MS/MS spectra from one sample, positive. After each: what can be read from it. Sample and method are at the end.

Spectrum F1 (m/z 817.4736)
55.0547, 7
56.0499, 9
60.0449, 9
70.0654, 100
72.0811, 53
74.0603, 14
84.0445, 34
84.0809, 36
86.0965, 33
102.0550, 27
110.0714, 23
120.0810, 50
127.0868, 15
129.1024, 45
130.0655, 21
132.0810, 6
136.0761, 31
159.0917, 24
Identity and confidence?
Small ions: 159.0917 C10H11N2+, 136.0761 C8H10NO+, 132.0810 C9H10N+, 130.0655 C9H8N+, 129.1024 C6H13N2O+, 127.0868 C6H11N2O+, 120.0810 C8H10N+, 110.0714 C5H8N3+, 102.0550 C4H8NO2+, 86.0965 C5H12N+, 84.0809 C5H10N+, 84.0445 C4H6NO+, 74.0603 C3H8NO+, 72.0811 C4H10N+, 70.0654 C4H8N+, 60.0449 C2H6NO+, 56.0499 C3H6N+, 55.0547 C4H7+. Often a marker: 159.0917 (tryptophan immonium), 136.0761 (tyrosine immonium), 130.0655 (indole methylene); isomers are possible. Formula: undetermined. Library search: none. RT 222 s.

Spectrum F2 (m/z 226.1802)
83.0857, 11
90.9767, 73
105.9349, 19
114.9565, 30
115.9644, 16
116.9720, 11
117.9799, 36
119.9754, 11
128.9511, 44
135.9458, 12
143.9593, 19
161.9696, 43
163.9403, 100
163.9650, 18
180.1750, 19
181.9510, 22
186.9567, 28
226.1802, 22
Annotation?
Tentative composition C13H24NO2+. A better scan would help confirm this. Some main peaks are unassigned, so the spectrum may be mixed. RT 229 s.

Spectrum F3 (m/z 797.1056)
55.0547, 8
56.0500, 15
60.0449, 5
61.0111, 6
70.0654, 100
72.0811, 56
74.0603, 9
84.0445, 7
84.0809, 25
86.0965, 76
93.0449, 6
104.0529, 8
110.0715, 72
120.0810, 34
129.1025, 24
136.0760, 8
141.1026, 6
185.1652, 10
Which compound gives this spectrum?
Small ions: 141.1026 C7H13N2O+, 136.0760 C8H10NO+, 129.1025 C6H13N2O+, 120.0810 C8H10N+, 110.0715 C5H8N3+, 93.0449 C5H5N2+, 86.0965 C5H12N+, 84.0809 C5H10N+, 84.0445 C4H6NO+, 74.0603 C3H8NO+, 72.0811 C4H10N+, 70.0654 C4H8N+, 56.0500 C3H6N+, 55.0547 C4H7+. Often a marker: 120.0810 (phenylalanine immonium), 110.0715 (histidine immonium), 86.0965 (leucine or isoleucine immonium); isomers are possible. Formula: undetermined. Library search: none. RT 230 s.

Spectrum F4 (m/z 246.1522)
55.0547, 9 C4H7+
58.9954, 9 C2H3S+
67.0546, 19 C5H7+
69.0702, 19 C5H9+
76.0218, 14 C2H6NS+
81.0700, 38 C6H9+
83.0856, 14 C6H11+
86.9899, 9 C3H3OS+
87.0263, 31 C4H7S+
101.0421, 10 C5H9S+
105.0006, 8 C3H5O2S+
123.1170, 8 C9H15+
124.0872, 27
142.1593, 69 C9H20N+
200.1472, 29 C11H22NS+ (CH2O2 lost)
229.1257, 87 C12H21O2S+ (NH3 lost)
230.1292, 12
246.1522, 100 precursor
Best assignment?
[M+H]+ of C12H23NO2S; best candidate, uncertain: 2-octyl-1,3-thiazolidine-4-carboxylic acid, CCCCCCCCC1NC(C(=O)O)CS1. Class: Carboxylic acids and derivatives. RT 230 s.
Candidates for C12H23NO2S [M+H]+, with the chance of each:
- 2-octyl-1,3-thiazolidine-4-carboxylic acid, CCCCCCCCC1NC(C(=O)O)CS1, p=70%
- none of these, p=30%

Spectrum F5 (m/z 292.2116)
55.0547, 2
69.0702, 15 C5H9+
83.0856, 4 C6H11+
97.1012, 19 C7H13+
107.0856, 5 C8H11+
125.0964, 31 C8H13O+
126.0997, 3
135.0807, 3
153.0912, 3
171.1017, 25
172.1050, 3
189.1125, 53 C9H17O4+
190.1158, 6
221.1537, 3
239.1642, 3
257.1747, 100 C14H25O4+ (H2O + NH3 lost)
258.1781, 17
275.1853, 4 C14H27O5+ (NH3 lost)
What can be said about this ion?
[M+NH4]+ of C14H26O5; best candidate, uncertain: neopentyl glycol azelate, CC(C)(CO)COC(=O)CCCCCCCC(=O)O. Class: Hydroxy acids and derivatives. RT 232 s.
Candidates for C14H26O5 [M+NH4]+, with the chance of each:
- neopentyl glycol azelate, CC(C)(CO)COC(=O)CCCCCCCC(=O)O, p=54%
- 9-(5-hydroxypentoxy)-9-oxononanoic acid, O=C(O)CCCCCCCC(=O)OCCCCCO, p=4%
- none of these, p=42%

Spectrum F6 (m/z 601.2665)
126.0551, 6 C6H8NO2+
138.0552, 15 C7H8NO2+
168.0656, 4
186.0765, 4 C8H12NO4+
204.0870, 11 C8H14NO5+
255.1131, 3
269.1288, 7 C16H17N2O2+
285.1238, 10 C16H17N2O3+
297.1234, 100 C17H17N2O3+
298.1277, 16
299.1394, 58 C17H19N2O3+
300.1439, 16
303.1325, 4
383.9132, 3
543.8259, 4
583.2553, 9 C33H35N4O6+ (H2O lost)
584.2586, 7
592.3405, 3
What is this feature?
Tentative composition C33H37N4O7+. RT 233 s.

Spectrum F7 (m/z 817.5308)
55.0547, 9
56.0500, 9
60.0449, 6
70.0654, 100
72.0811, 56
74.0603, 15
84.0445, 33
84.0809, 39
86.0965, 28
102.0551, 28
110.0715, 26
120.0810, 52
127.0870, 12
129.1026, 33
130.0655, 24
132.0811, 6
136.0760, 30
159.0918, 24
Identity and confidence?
Small ions: 159.0918 C10H11N2+, 136.0760 C8H10NO+, 132.0811 C9H10N+, 130.0655 C9H8N+, 129.1026 C6H13N2O+, 127.0870 C6H11N2O+, 120.0810 C8H10N+, 110.0715 C5H8N3+, 102.0551 C4H8NO2+, 86.0965 C5H12N+, 84.0809 C5H10N+, 84.0445 C4H6NO+, 74.0603 C3H8NO+, 72.0811 C4H10N+, 70.0654 C4H8N+, 60.0449 C2H6NO+, 56.0500 C3H6N+, 55.0547 C4H7+. Often a marker: 159.0918 (tryptophan immonium), 136.0760 (tyrosine immonium), 130.0655 (indole methylene); isomers are possible. Formula: undetermined. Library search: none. RT 234 s.

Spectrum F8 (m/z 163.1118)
83.0493, 2
107.0493, 100 C7H7O+ (C4H8 lost)
108.0526, 7
119.9755, 2
135.0808, 56 C9H11O+ (C2H4 lost)
136.0841, 5
139.9826, 8
146.0815, 2
163.1118, 30 precursor
What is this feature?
The ion is C11H15O+. A better scan would help confirm this. RT 235 s.

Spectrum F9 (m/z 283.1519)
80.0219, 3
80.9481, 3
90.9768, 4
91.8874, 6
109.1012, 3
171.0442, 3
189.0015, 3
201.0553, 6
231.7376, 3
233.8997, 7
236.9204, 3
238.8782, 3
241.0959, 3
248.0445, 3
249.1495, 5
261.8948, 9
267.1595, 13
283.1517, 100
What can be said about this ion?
Tentative composition C13H24NaO5+. Another ion of the same compound would help confirm this. RT 239 s.

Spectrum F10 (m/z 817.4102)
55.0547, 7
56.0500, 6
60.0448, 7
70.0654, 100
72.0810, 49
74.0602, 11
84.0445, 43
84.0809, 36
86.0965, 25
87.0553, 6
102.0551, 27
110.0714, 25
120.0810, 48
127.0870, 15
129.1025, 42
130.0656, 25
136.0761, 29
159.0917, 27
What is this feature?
Small ions: 159.0917 C10H11N2+, 136.0761 C8H10NO+, 130.0656 C9H8N+, 129.1025 C6H13N2O+, 127.0870 C6H11N2O+, 120.0810 C8H10N+, 110.0714 C5H8N3+, 102.0551 C4H8NO2+, 87.0553 C3H7N2O+, 86.0965 C5H12N+, 84.0809 C5H10N+, 84.0445 C4H6NO+, 74.0602 C3H8NO+, 72.0810 C4H10N+, 70.0654 C4H8N+, 60.0448 C2H6NO+, 56.0500 C3H6N+, 55.0547 C4H7+. Often a marker: 159.0917 (tryptophan immonium), 136.0761 (tyrosine immonium), 130.0656 (indole methylene); isomers are possible. Formula: undetermined. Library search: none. RT 241 s.

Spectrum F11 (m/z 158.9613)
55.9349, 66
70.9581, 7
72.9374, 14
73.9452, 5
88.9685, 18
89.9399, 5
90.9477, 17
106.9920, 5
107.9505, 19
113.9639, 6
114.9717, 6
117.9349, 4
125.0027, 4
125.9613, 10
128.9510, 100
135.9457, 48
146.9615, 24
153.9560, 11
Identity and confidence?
Reads as inorganic or metal-containing ion. RT 242 s.

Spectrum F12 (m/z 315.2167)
55.0547, 16 C4H7+
67.0546, 16 C5H7+
69.0702, 59 C5H9+
81.0700, 15 C6H9+
83.0856, 27 C6H11+
85.0285, 36 C4H5O2+
97.1012, 79 C7H13+
107.0856, 27 C8H11+
125.0963, 99 C8H13O+
153.0912, 12 C9H13O2+
171.1016, 40 C9H15O3+
189.1125, 80 C9H17O4+
193.1228, 15
211.1331, 17 C12H19O3+
229.1435, 75 C12H21O4+ (C5H10O lost)
255.1130, 12
257.1747, 26 C14H25O4+ (C3H6O lost)
315.2166, 100 precursor
Annotation?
Tentative composition C17H31O5+. RT 245 s.

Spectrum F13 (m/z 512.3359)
60.0812, 5 C3H10N+
86.0965, 20 C5H12N+
104.1071, 100 C5H14NO+
105.1105, 4
125.0001, 5 C2H6O4P+
137.0601, 19 C8H9O2+
184.0737, 96 C5H15NO4P+
185.0773, 5
494.3242, 2
512.3367, 8 precursor
Annotation?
Tentatively the lipid LPC 16:0;O (C24H50NO8P, [M+H]+). RT 246 s.

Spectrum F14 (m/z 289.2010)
67.0546, 5 C5H7+
69.0702, 48 C5H9+
81.0700, 16 C6H9+
93.0699, 10 C7H9+
95.0856, 7 C7H11+
97.0648, 6 C6H9O+
97.1013, 8 C7H13+
111.1170, 6 C8H15+
121.1014, 37 C9H13+
139.1121, 60 C9H15O+
140.1154, 6
149.0964, 6 C10H13O+
185.1176, 24 C10H17O3+
203.1283, 63 C10H19O4+ (C5H10O lost)
204.1315, 8
253.1798, 6 C15H25O3+ (2 H2O lost)
271.1904, 100 C15H27O4+ (H2O lost)
272.1938, 18
Best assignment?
[M+H]+ of C15H28O5; best candidate, uncertain: neopentyl glycol sebacate, CC(C)(CO)COC(=O)CCCCCCCCC(=O)O. RT 249 s.
Candidates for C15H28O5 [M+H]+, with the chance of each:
- neopentyl glycol sebacate, CC(C)(CO)COC(=O)CCCCCCCCC(=O)O, p=51%
- 10-(5-hydroxypentoxy)-10-oxodecanoic acid, O=C(O)CCCCCCCCC(=O)OCCCCCO, p=4%
- 10-(4-hydroxypentoxy)-10-oxodecanoic acid, CC(O)CCCOC(=O)CCCCCCCCC(=O)O, p=4%
- none of these, p=41%

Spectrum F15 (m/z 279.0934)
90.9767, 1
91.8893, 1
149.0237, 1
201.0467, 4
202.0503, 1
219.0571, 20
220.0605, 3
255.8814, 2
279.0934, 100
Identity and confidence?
Tentative composition C18H16OP+. RT 251 s.

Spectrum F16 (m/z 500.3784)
55.0547, 16 C4H7+
57.0704, 32 C4H9+
59.0496, 100 C3H7O+
69.0702, 6 C5H9+
83.0857, 10 C6H11+
87.0441, 10 C4H7O2+
87.0805, 11 C5H11O+
89.0598, 80 C4H9O2+
101.0598, 7 C5H9O2+
101.0962, 30 C6H13O+
103.0754, 41 C5H11O2+
115.1120, 6 C7H15O+
131.1069, 12 C7H15O2+
133.0863, 14 C6H13O3+
145.1226, 26 C8H17O2+
147.1017, 11 C7H15O3+
159.1380, 42 C9H19O2+
203.1644, 13 C11H23O3+
Which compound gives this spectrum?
Tentatively CCCCOCCOCCOCCOCCOCCOCCOCCOCCOCCCC or a related isomer (C24H50O9, [M+NH4]+). Class: Organooxygen compounds. RT 258 s.
Candidates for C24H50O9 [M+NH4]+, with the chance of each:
- CCCCOCCOCCOCCOCCOCCOCCOCCOCCOCCCC, p=28%
- CCCCOCCOCCOCC(C)OCC(C)OCC(C)OCC(C)OCCOCCO (in silico), p=3%
- none of these, p=69%

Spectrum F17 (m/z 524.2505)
59.0497, 4
89.0597, 7 C4H9O2+
91.8894, 3
133.0860, 2
141.0188, 2
191.1069, 3
197.0968, 5 C14H13O+
215.1066, 12 C14H15O2+
225.1274, 6 C16H17O+
243.1379, 7 C16H19O2+
267.1745, 33 C19H23O+
268.1775, 8
285.1850, 100 C19H25O2+
286.1886, 25
303.1956, 4 C19H27O3+
331.1903, 43 C20H27O4+
332.1942, 9
461.2170, 5 C25H33O8+ (CH5NO2 lost)
Annotation?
C26H38NO10+; most likely C26H34O10 as [M+NH4]+. No structure assigned. Class: Prenol lipids. RT 259 s.

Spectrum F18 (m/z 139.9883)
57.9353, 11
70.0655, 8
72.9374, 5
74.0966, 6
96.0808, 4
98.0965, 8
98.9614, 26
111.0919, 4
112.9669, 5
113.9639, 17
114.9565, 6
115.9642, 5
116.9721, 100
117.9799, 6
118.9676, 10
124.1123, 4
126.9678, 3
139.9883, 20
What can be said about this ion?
Reads as inorganic or metal-containing ion. RT 260 s.

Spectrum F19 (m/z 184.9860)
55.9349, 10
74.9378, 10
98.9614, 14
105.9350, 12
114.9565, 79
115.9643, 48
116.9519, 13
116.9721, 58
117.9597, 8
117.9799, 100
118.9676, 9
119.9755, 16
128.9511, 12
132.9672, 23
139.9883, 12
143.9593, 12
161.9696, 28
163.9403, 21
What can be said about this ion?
Reads as inorganic or metal-containing ion. RT 261 s.

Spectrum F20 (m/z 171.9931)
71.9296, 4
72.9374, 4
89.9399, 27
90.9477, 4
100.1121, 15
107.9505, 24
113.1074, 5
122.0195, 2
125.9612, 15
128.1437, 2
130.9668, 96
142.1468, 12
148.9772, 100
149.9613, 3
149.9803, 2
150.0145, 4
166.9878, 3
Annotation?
Reads as inorganic or metal-containing ion. RT 262 s.

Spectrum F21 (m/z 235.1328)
71.0495, 3
107.0492, 45 C7H7O+
108.0526, 3
113.0598, 3
133.0651, 3
135.0807, 100 C9H11O+
136.0842, 9
147.0807, 8 C10H11O+ (C4H8O2 lost)
165.0911, 4
172.9778, 3
175.1120, 25 C12H15O+ (C2H4O2 lost)
176.1153, 4
183.9124, 2
213.9227, 5
Best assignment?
C14H19O3+; most likely C14H18O3 as [M+H]+. No structure assigned. RT 264 s.

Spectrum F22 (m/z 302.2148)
67.0545, 8 C5H7+
69.0702, 55 C5H9+
81.0700, 16 C6H9+
83.0856, 8 C6H11+
93.0699, 10 C7H9+
95.0855, 17 C7H11+
97.0648, 13 C6H9O+
107.0856, 13 C8H11+
109.1013, 12 C8H13+
135.1171, 54 C10H15+
153.1275, 39 C10H17O+
165.1639, 20 C12H21+
189.1641, 14 C14H21+
199.1333, 19
207.1746, 7 C14H23O+ (C2H9NOS lost)
217.1435, 62
285.2059, 100
286.2093, 8
What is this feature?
Tentative composition C16H32NO2S+. A better scan would help confirm this. RT 264 s.

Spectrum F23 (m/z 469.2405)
57.0340, 2 C3H5O+
59.0496, 4 C3H7O+
87.0442, 2 C4H7O2+
89.0596, 2 C4H9O2+
91.8873, 2
97.1012, 3 C7H13+
103.0754, 1 C5H11O2+
125.0962, 3 C8H13O+
153.9693, 1
207.8205, 1
213.0740, 2 C8H14NaO5+
218.8188, 1
229.1433, 6 C12H21O4+
241.1048, 18 C10H18NaO5+
242.1074, 2
259.1550, 1 C13H23O5+
281.1367, 2 C13H22NaO5+
469.2410, 100 precursor
Best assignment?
C22H38NaO9+; most likely C22H38O9 as [M+Na]+. No structure assigned. A better scan would help confirm this. RT 264 s.

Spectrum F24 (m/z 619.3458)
59.0497, 3
77.0791, 2
89.0598, 6
91.8890, 5
133.0860, 2
148.0735, 27 C7H11NNaO+
178.8779, 3
184.0741, 4 C10H11NNaO+
202.0844, 87 C10H13NNaO2+
203.0880, 11
251.3022, 3
315.1680, 100 C16H24N2NaO3+
316.1712, 16
327.1681, 27 C17H24N2NaO3+
328.1723, 4
387.7190, 3
510.0399, 3
511.8960, 3
What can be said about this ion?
[M+Na]+ of C33H48N4O6, probably Stercobilinogen, CCC1C(=O)NC(Cc2[nH]c(Cc3[nH]c(CC4NC(=O)C(C)C4CC)c(C)c3CCC(=O)O)c(CCC(=O)O)c2C)C1C. RT 267 s.
Candidates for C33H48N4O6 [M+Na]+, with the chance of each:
- Stercobilinogen, CCC1C(=O)NC(Cc2[nH]c(Cc3[nH]c(CC4NC(=O)C(C)C4CC)c(C)c3CCC(=O)O)c(CCC(=O)O)c2C)C1C, p=76%
- none of these, p=24%

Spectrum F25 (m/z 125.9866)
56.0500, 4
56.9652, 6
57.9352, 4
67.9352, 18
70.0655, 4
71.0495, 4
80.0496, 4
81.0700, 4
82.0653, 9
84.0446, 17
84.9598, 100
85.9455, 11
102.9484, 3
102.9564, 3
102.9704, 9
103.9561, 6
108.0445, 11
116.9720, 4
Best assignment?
Reads as calcium adduct ion (CaC3H4NO2+). RT 268 s.

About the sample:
Organism or sample type: Homo sapiens
Acquired on: Q Exactive
Study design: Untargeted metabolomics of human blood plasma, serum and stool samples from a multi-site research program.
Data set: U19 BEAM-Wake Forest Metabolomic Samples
Tags: Serum, Plasma, Fecal
